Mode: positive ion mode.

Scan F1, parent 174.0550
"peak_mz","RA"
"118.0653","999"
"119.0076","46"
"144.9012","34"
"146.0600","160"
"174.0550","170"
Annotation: Precursor loses CO to 146.0600. Fragments: 146.0600 C9H8NO+, 118.0653 C8H8N+. Ion C10H8NO2+, likely [M+H]+ of C10H7NO2; structure open. (p = 0.89). Eluted at 9.8 min.
Possible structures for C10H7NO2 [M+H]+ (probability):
2-aminonaphthalene-1,4-dione, NC1=CC(=O)c2ccccc2C1=O, p=0.22
not listed, p=0.78

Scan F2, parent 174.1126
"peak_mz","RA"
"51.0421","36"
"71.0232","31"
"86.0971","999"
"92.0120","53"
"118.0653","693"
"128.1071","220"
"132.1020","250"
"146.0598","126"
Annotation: Precursor loses C2H2O to 132.1020, CH2O2 to 128.1071. [M+H]+ of C8H15NO3; a weak lead is N-acetyl-l-leucine, CC(=O)NC(CC(C)C)C(=O)O or something close to it. Likely class: Carboxylic acids and derivatives. (p = 0.55). Eluted at 9.9 min.
Possible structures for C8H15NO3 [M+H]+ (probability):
N-acetyl-l-leucine, CC(=O)NC(CC(C)C)C(=O)O, p=0.55
N-Acetyl-allo-isoleucine, CCC(C)C(NC(C)=O)C(=O)O, p=0.06
not listed, p=0.39

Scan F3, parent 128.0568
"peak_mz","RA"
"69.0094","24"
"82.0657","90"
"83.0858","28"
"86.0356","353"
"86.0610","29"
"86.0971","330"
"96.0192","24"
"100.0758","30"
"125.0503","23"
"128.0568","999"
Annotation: Ion formula probably C3H6N5O+. This scan alone may not settle the call. Eluted at 9.9 min.

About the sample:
MS platform: Q Exactive
Method: iterative inclusion list acquisition
Material: sewage sludge
Title: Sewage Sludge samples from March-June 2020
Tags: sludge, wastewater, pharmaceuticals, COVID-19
